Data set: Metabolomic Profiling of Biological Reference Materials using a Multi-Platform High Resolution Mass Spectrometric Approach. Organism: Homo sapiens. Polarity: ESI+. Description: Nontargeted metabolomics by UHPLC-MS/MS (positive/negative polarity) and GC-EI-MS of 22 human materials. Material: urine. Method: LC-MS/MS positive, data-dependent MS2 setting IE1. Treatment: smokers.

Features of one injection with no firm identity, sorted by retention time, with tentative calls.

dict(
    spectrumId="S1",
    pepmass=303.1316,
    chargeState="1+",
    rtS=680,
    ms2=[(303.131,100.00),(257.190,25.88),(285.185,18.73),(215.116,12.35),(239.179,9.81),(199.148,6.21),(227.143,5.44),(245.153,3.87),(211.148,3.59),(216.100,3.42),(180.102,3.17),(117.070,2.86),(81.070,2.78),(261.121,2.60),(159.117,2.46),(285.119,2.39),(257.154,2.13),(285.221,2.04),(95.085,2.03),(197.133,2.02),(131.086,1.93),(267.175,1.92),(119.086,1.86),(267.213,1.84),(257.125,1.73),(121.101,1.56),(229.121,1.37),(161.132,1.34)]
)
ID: Tentative composition C14H20N2NaO4+. Another ion of the same compound would help confirm this.

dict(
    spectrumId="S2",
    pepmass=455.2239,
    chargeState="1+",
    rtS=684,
    ms2=[(279.192,100.00,"C15H28NaO3+"),(279.156,50.05,"C14H24NaO4+"),(455.230,24.10),(278.174,8.72),(86.096,4.44),(261.182,4.11,"C15H26NaO2+"),(217.032,3.70)]
)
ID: Ion C21H36NaO9+, likely [M+Na]+ of C21H36O9; structure open.

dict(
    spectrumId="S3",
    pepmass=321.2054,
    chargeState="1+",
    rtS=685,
    ms2=[(257.190,100.00,"C18H25O+ (loss of CH2O2 + H2O)"),(204.074,54.20),(285.185,48.46,"C19H25O2+ (loss of 2 H2O)"),(239.180,37.96,"C18H23+ (loss of CH6O4)"),(199.148,31.54,"C15H19+"),(227.143,29.17,"C16H19O+ (loss of C3H10O3)"),(203.070,25.34),(117.070,19.80,"C9H9+"),(303.195,19.62,"C19H27O3+ (loss of H2O)"),(245.153,12.43,"C16H21O2+ (loss of C3H8O2)"),(159.117,12.21,"C12H15+"),(303.158,11.35),(161.132,8.55,"C12H17+"),(81.070,8.23,"C6H9+"),(221.154,6.63,"C14H21O2+"),(99.080,6.02,"C6H11O+"),(95.085,5.91,"C7H11+"),(267.175,5.87,"C19H23O+ (loss of 3 H2O)"),(143.086,5.41,"C11H11+"),(229.195,5.29,"C17H25+ (loss of C2H4O4)"),(197.133,5.29),(119.086,4.84,"C9H11+"),(229.159,4.81,"C16H21O+ (loss of C3H8O3)"),(303.230,4.35),(257.217,4.33),(175.112,4.17,"C12H15O+"),(121.102,4.00,"C9H13+"),(207.116,3.85)]
)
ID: Ion C19H29O4+, likely [M+H]+ of C19H28O4; structure open.

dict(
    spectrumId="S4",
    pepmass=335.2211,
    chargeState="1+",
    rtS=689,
    ms2=[(317.210,100.00,"C20H29O3+ (loss of H2O)"),(299.200,45.51,"C20H27O2+ (loss of 2 H2O)"),(281.190,20.04,"C20H25O+ (loss of 3 H2O)"),(317.137,13.66),(335.222,10.66,"C20H31O4+ precursor"),(271.205,10.52,"C19H27O+ (loss of CH2O2 + H2O)"),(299.234,9.35),(317.175,9.25),(253.195,7.50,"C19H25+ (loss of CH6O4)"),(263.179,6.87,"C20H23+ (loss of H8O4)"),(239.180,6.85),(149.133,6.65,"C11H17+"),(281.223,6.23),(151.111,5.98,"C10H15O+"),(92.081,5.78),(107.085,5.50,"C8H11+"),(191.142,5.48),(121.102,5.33,"C9H13+"),(131.086,5.29,"C10H11+"),(119.086,5.17,"C9H11+"),(317.243,4.98),(133.101,4.91,"C10H13+"),(95.086,4.78,"C7H11+"),(317.101,4.67),(173.132,4.60,"C13H17+"),(147.964,4.53),(123.081,4.44,"C8H11O+"),(142.109,4.25)]
)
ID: Tentatively bicyclo-PGE2, CCCCC1C(=O)CCC2C(CC=CCCCC(=O)O)C(=O)CC12 (C20H30O4, [M+H]+).
Structure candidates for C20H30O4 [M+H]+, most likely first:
  bicyclo-PGE2, CCCCC1C(=O)CCC2C(CC=CCCCC(=O)O)C(=O)CC12: 0.52
  other: 0.48

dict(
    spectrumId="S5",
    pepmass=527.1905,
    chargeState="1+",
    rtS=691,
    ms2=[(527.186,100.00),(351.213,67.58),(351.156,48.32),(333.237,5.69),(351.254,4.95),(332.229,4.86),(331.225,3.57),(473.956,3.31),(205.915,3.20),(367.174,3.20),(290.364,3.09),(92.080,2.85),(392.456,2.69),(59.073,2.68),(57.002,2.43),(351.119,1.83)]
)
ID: Tentative composition C26H32NaO10+. Another ion of the same compound would help confirm this.

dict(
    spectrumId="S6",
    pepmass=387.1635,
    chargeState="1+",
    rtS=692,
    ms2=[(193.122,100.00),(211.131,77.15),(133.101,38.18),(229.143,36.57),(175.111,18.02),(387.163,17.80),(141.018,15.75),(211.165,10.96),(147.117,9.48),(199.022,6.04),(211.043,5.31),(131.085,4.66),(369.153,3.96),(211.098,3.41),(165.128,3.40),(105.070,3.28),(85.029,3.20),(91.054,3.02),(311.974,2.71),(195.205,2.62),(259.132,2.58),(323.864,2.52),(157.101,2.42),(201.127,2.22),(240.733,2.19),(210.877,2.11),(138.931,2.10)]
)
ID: Neutral losses: C6H8O6 to 211.131. Fragments with one fitting formula: 147.117 C11H15+, 141.018 C6H5O4+, 133.101 C10H13+. Formula candidates: C17H24N4NaO5+ (92% of fragment height); C12H28N4O8P+ (82% of fragment height); C16H28NaO9+ (82% of fragment height). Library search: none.

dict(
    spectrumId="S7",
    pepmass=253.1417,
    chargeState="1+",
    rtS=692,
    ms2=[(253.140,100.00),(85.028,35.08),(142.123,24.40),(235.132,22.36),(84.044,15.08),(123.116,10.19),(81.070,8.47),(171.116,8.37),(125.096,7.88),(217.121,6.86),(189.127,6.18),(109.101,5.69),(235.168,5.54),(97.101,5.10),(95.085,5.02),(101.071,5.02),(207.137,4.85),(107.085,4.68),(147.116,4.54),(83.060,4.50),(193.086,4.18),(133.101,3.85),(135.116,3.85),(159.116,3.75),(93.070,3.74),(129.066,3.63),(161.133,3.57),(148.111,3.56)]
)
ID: Neutral losses: H2O to 235.132, 2 H2O to 217.121, CH2O2 to 207.137, CH2O2 + H2O to 189.127. Fragments with one fitting formula: 161.133 C12H17+, 147.116 C11H15+, 142.123 C8H16NO+, 135.116 C10H15+, 133.101 C10H13+, 125.096 C8H13O+, 123.116 C9H15+, 109.101 C8H13+, 107.085 C8H11+, 101.071 C4H9N2O+, 97.101 C7H13+, 95.085 C7H11+, 93.070 C7H9+, 85.028 C4H5O2+, 83.060 C4H7N2+, 81.070 C6H9+. No formula scored well. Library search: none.

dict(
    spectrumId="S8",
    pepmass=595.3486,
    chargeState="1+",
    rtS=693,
    ms2=[(595.348,100.00,"C33H47N4O6+ precursor"),(470.265,80.91,"C26H36N3O5+"),(345.180,24.26,"C19H25N2O4+"),(470.197,2.95),(419.201,2.36),(228.024,1.98),(88.951,1.92),(241.735,1.82),(93.976,1.79)]
)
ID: Ion C33H47N4O6+, likely [M+H]+ of C33H46N4O6; structure open.
